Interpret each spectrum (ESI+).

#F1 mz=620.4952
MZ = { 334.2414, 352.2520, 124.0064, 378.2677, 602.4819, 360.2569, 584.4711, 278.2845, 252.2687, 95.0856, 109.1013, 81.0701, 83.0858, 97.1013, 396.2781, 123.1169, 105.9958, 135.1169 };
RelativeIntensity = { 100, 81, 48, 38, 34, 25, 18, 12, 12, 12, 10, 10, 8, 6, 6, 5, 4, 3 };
[M+H]+ of C34H69NO6S; a weak lead is Sulfobacin A, CC(C)CCCCCCCCCCCC(O)CC(=O)NC(CS(=O)(=O)O)C(O)CCCCCCCCCCCC(C)C or something close to it. Likely class: Fatty Acyls. Retention 8.7 min.
Structure candidates for C34H69NO6S [M+H]+, most likely first: Sulfobacin A, CC(C)CCCCCCCCCCCC(O)CC(=O)NC(CS(=O)(=O)O)C(O)CCCCCCCCCCCC(C)C: 0.51 | CCCCCCCCCCCCCCCC(O)C(=O)NC(CS(=O)(=O)O)C(O)CCCCCCCCCCCCCC: 0.09 | none of these: 0.40
Assigned peaks: 81.0701 = C6H9+ | 83.0858 = C6H11+ | 95.0856 = C7H11+ | 97.1013 = C7H13+ | 105.9958 = C2H4NO2S+ | 109.1013 = C8H13+ | 124.0064 = C2H6NO3S+ | 252.2687 = C17H34N+ | 278.2845 = C19H36N+ | 334.2414 = C17H36NO3S+ | 352.2520 = C17H38NO4S+ | 360.2569 = C19H38NO3S+ | 378.2677 = C19H40NO4S+ | 396.2781 = C19H42NO5S+ | 584.4711 = C34H66NO4S+ (2 H2O lost) | 602.4819 = C34H68NO5S+ (H2O lost)

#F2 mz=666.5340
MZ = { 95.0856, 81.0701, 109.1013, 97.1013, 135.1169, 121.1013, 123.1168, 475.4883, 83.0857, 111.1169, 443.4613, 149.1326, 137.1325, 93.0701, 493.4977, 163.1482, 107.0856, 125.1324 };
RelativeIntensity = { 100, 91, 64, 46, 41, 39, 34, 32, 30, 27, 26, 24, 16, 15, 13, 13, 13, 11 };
Low-mass fragments fit 163.1482 C12H19+, 149.1326 C11H17+, 137.1325 C10H17+, 135.1169 C10H15+, 125.1324 C9H17+, 111.1169 C8H15+, 109.1013 C8H13+, 107.0856 C8H11+, 97.1013 C7H13+, 95.0856 C7H11+, 93.0701 C7H9+, 83.0857 C6H11+, 81.0701 C6H9+. Retention 8.7 min.

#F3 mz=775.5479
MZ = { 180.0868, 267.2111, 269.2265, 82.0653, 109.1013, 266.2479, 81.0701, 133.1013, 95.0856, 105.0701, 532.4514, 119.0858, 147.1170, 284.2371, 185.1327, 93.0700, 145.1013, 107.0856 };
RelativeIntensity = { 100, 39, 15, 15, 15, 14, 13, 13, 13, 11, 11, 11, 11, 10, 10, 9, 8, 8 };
Low-mass fragments fit 147.1170 C11H15+, 145.1013 C11H13+, 133.1013 C10H13+, 119.0858 C9H11+, 109.1013 C8H13+, 107.0856 C8H11+, 105.0701 C8H9+, 95.0856 C7H11+, 93.0700 C7H9+, 82.0653 C5H8N+, 81.0701 C6H9+. Retention 8.8 min.

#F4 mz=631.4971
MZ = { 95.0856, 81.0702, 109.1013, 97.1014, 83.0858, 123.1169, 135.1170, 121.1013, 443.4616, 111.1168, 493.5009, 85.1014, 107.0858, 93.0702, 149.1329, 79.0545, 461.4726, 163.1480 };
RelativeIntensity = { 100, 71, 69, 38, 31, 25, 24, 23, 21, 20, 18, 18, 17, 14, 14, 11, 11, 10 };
Candidate ion formulas, none certain: C38H68N2O3P+ 0.11. Low-mass fragments fit 163.1480 C12H19+, 149.1329 C11H17+, 135.1170 C10H15+, 111.1168 C8H15+, 109.1013 C8H13+, 107.0858 C8H11+, 97.1014 C7H13+, 95.0856 C7H11+, 93.0702 C7H9+, 85.1014 C6H13+, 83.0858 C6H11+, 81.0702 C6H9+, 79.0545 C6H7+. Retention 8.8 min.

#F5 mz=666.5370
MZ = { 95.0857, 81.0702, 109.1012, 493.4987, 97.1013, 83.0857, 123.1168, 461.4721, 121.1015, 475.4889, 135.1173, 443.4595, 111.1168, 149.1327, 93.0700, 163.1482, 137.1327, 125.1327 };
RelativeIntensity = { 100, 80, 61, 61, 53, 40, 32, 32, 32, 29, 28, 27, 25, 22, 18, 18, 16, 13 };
Candidate ion formulas, none certain: C43H73NO2P+ 0.10. Low-mass fragments fit 163.1482 C12H19+, 149.1327 C11H17+, 137.1327 C10H17+, 135.1173 C10H15+, 125.1327 C9H17+, 111.1168 C8H15+, 109.1012 C8H13+, 97.1013 C7H13+, 95.0857 C7H11+, 93.0700 C7H9+, 83.0857 C6H11+, 81.0702 C6H9+. Retention 8.8 min.

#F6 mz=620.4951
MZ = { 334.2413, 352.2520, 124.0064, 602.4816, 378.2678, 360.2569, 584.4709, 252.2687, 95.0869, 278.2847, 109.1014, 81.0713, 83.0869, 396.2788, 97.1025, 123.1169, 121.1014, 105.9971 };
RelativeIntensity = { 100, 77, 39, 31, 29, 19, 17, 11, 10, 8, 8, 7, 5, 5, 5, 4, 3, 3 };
[M+H]+ of C34H69NO6S; a weak lead is Sulfobacin A, CC(C)CCCCCCCCCCCC(O)CC(=O)NC(CS(=O)(=O)O)C(O)CCCCCCCCCCCC(C)C or something close to it. Likely class: Fatty Acyls. Retention 8.8 min.
Structure candidates for C34H69NO6S [M+H]+, most likely first: Sulfobacin A, CC(C)CCCCCCCCCCCC(O)CC(=O)NC(CS(=O)(=O)O)C(O)CCCCCCCCCCCC(C)C: 0.52 | CCCCCCCCCCCCCCCC(O)C(=O)NC(CS(=O)(=O)O)C(O)CCCCCCCCCCCCCC: 0.09 | none of these: 0.39
Assigned peaks: 109.1014 = C8H13+ | 124.0064 = C2H6NO3S+ | 252.2687 = C17H34N+ | 278.2847 = C19H36N+ | 334.2413 = C17H36NO3S+ | 352.2520 = C17H38NO4S+ | 360.2569 = C19H38NO3S+ | 378.2678 = C19H40NO4S+ | 396.2788 = C19H42NO5S+ | 584.4709 = C34H66NO4S+ (2 H2O lost) | 602.4816 = C34H68NO5S+ (H2O lost)

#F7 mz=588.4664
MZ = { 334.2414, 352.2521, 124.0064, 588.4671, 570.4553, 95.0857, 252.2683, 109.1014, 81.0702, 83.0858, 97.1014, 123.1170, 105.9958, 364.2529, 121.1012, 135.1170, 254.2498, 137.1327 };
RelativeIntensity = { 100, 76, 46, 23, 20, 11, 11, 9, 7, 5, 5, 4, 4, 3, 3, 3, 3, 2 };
[M+H]+ of C33H65NO5S; a weak lead is CCCCCCC=CCCCCCCCC(=O)NC(CS(=O)(=O)O)C(O)CCCCCCCCCCCCCC or something close to it. Likely class: Fatty Acyls. Retention 8.8 min.
Structure candidates for C33H65NO5S [M+H]+, most likely first: CCCCCCC=CCCCCCCCC(=O)NC(CS(=O)(=O)O)C(O)CCCCCCCCCCCCCC: 0.58 | none of these: 0.42
Assigned peaks: 81.0702 = C6H9+ | 83.0858 = C6H11+ | 95.0857 = C7H11+ | 97.1014 = C7H13+ | 105.9958 = C2H4NO2S+ | 109.1014 = C8H13+ | 124.0064 = C2H6NO3S+ | 252.2683 = C17H34N+ | 334.2414 = C17H36NO3S+ | 352.2521 = C17H38NO4S+ | 570.4553 = C33H64NO4S+ (H2O lost) | 588.4671 = C33H66NO5S+ (precursor)

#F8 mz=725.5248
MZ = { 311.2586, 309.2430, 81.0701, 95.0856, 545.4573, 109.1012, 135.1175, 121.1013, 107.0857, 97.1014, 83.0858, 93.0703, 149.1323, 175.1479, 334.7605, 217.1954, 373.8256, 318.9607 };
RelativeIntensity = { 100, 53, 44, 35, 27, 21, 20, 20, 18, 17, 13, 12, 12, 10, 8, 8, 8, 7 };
Candidate ion formulas, none certain: C47H69N2O4+ 0.15. Low-mass fragments fit 149.1323 C11H17+, 135.1175 C10H15+, 109.1012 C8H13+, 107.0857 C8H11+, 97.1014 C7H13+, 95.0856 C7H11+, 93.0703 C7H9+, 83.0858 C6H11+, 81.0701 C6H9+. Retention 8.9 min.

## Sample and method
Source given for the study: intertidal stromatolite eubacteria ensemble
Mass spectrometer: Q Exactive
Preparation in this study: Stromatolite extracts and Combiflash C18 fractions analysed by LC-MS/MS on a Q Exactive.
Sample metadata: setting: intertidal pool
Study: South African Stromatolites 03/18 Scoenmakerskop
